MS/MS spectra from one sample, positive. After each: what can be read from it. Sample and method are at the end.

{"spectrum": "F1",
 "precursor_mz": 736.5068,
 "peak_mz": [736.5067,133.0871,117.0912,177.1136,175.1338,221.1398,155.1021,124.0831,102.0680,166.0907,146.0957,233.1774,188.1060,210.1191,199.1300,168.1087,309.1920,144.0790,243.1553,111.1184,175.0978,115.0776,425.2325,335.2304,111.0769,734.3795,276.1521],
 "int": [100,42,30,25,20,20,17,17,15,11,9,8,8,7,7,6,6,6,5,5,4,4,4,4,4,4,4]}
By mass alone: 115.0776 C6H11O2+, 111.1184 C8H15+. No confident formula. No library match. Observed at 978 s.

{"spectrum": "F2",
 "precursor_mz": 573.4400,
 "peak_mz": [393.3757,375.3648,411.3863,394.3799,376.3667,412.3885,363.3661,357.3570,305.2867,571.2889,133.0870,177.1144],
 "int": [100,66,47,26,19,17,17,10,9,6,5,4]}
Tentative composition C32H61O8+. Observed at 990 s.
Assigned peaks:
m/z 305.2867 C21H37O+
m/z 363.3661 C25H47O+
m/z 375.3648 C26H47O+
m/z 393.3757 C26H49O2+
m/z 411.3863 C26H51O3+

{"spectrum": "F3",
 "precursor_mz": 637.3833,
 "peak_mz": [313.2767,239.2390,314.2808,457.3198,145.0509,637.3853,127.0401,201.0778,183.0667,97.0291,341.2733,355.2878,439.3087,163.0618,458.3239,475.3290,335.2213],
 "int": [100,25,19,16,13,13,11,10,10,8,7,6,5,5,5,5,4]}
Tentative composition C31H57O13+. Observed at 994 s.
Assigned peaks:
m/z 97.0291 C5H5O2+
m/z 127.0401 C6H7O3+
m/z 145.0509 C6H9O4+
m/z 163.0618 C6H11O5+
m/z 183.0667 C9H11O4+
m/z 201.0778 C9H13O5+
m/z 239.2390 C16H31O+
m/z 313.2767 C19H37O3+
m/z 335.2213 C20H31O4+
m/z 341.2733 C20H37O4+
m/z 355.2878 C21H39O4+
m/z 439.3087 C25H43O6+
m/z 457.3198 C25H45O7+
m/z 475.3290 C25H47O8+
m/z 637.3853 C31H57O13+ precursor

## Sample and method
Species: Nostoc calcicola
Acquired on: impact
Preparation in this study: Cyanobacterial extracts fractionated by activity-guided chromatography; bioactive fractions analysed by LC-HRMS/MS (Bruker impact QTOF) and GNPS dereplication.
Fraction: BB1
Study: Fractionation of strain 142 and 5
